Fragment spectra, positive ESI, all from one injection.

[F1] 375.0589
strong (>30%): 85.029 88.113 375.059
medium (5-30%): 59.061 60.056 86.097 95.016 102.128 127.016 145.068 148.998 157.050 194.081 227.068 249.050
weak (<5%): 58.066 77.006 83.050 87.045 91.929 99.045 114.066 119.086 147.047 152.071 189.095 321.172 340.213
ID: C9H22NaO10P2+; most likely C9H22O10P2 as [M+Na]+. No structure assigned. Retention time: 1.7 min.

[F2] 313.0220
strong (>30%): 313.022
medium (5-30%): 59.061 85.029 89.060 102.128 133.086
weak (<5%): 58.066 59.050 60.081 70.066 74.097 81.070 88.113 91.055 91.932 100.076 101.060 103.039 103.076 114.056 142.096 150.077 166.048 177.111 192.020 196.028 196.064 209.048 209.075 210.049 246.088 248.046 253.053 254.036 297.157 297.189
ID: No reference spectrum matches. No formula scored well. Small ions: 102.128 C6H16N+, 89.060 C4H9O2+, 59.061 C2H7N2+. Retention time: 1.7 min.

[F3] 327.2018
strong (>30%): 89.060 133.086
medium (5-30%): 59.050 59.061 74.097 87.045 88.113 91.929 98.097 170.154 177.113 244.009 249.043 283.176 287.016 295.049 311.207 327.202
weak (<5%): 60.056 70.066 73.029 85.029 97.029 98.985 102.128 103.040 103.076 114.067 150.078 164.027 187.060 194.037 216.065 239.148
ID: [M+H]+ of C14H30O8; best candidate, uncertain: heptaethylene glycol, OCCOCCOCCOCCOCCOCCOCCO. A better scan would help confirm this. Confidence 0.52. Retention time: 1.8 min.
Structure candidates for C14H30O8 [M+H]+, most likely first: 0.52 heptaethylene glycol, OCCOCCOCCOCCOCCOCCOCCO | 0.48 not listed

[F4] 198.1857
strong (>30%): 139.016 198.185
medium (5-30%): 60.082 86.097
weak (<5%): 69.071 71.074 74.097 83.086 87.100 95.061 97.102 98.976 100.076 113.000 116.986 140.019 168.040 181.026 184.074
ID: Ion formula probably C12H24NO+. This spectrum alone may not be enough to confirm it. Retention time: 1.8 min.

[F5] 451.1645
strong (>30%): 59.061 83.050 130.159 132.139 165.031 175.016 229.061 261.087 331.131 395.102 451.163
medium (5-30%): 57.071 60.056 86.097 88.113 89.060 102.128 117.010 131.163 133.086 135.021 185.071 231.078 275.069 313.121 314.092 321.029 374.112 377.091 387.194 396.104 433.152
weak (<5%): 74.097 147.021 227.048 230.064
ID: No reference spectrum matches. Ranked ion formulas (unconfirmed): C21H28N2O7P+ (100% of fragment height). Losses from the precursor: C4H8 to 395.102. Small ions: 132.139 C7H18NO+, 130.159 C8H20N+, 59.061 C2H7N2+. Retention time: 1.8 min.

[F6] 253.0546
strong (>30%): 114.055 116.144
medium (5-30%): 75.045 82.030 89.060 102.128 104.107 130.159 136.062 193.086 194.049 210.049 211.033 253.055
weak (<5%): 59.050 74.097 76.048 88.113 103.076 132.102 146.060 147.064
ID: C7H10N4NaO5+; most likely C7H10N4O5 as [M+Na]+. No structure assigned. Another ion of the same compound would help confirm this. Confidence 0.72. Retention time: 1.8 min.

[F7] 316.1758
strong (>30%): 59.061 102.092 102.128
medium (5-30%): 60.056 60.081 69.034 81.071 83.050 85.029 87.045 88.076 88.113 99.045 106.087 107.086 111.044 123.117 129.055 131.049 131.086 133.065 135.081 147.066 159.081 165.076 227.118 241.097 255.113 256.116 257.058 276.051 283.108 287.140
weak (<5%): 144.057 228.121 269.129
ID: Ion formula probably C15H26NO6+. A better scan would help confirm this. Confidence 0.87. Retention time: 1.8 min.

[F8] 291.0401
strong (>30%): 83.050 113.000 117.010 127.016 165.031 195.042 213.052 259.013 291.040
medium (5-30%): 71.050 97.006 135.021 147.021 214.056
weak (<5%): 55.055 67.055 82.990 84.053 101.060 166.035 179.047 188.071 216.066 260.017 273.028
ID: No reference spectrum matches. Ranked ion formulas (unconfirmed): C7H17O8P2+ (88% of fragment height). Retention time: 1.8 min.

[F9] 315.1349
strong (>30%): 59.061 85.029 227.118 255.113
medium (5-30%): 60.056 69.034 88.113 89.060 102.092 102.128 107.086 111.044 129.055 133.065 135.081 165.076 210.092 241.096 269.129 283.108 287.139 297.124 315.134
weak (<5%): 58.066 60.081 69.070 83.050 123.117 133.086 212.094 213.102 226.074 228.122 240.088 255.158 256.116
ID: C17H19N2O4+; most likely C17H18N2O4 as [M+H]+. No structure assigned. Confidence 0.79. Retention time: 1.8 min.

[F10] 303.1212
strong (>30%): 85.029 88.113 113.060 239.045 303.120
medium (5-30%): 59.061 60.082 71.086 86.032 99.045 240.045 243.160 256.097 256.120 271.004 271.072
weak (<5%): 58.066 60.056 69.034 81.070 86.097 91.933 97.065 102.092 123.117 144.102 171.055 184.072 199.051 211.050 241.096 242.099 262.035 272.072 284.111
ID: Ion formula probably C15H20NaO5+. Another ion of the same compound would help confirm this. Confidence 0.78. Retention time: 1.8 min.

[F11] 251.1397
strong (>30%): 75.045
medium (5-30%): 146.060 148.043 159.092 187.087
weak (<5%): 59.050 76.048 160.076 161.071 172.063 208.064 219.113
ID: Ion formula probably C13H19N2O3+. Confidence 0.74. Retention time: 1.8 min.

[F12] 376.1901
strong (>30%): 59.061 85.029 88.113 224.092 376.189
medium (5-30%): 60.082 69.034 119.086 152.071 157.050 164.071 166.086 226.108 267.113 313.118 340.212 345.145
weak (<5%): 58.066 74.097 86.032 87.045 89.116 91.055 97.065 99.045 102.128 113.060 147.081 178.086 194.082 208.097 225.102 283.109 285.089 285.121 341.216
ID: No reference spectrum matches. Ranked ion formulas (unconfirmed): C16H30N3O5S+ (88% of fragment height). Small ions: 88.113 C5H14N+, 85.029 C4H5O2+, 59.061 C2H7N2+. Retention time: 1.8 min.

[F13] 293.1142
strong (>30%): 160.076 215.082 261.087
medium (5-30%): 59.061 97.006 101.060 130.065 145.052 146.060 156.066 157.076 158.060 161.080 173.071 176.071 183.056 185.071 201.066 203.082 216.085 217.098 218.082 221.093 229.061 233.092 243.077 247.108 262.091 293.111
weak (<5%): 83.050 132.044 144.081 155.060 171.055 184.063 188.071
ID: Probably not a sample metabolite as such: calcium adduct ion, CaC11H22N2O3Na+. Confidence 0.67. Retention time: 1.8 min.

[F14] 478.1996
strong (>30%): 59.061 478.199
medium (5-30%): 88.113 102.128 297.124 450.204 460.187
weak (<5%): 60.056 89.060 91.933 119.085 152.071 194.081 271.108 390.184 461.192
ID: Ion formula probably C26H28N3O6+. A better scan would help confirm this. Confidence 0.56. Retention time: 1.8 min.

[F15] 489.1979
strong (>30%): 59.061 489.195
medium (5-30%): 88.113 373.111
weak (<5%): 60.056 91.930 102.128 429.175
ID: Ion formula probably C20H34NaO12+. Another ion of the same compound would help confirm this. Retention time: 1.8 min.

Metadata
Species: Homo sapiens
Instrument: Q-Exactive
Preparation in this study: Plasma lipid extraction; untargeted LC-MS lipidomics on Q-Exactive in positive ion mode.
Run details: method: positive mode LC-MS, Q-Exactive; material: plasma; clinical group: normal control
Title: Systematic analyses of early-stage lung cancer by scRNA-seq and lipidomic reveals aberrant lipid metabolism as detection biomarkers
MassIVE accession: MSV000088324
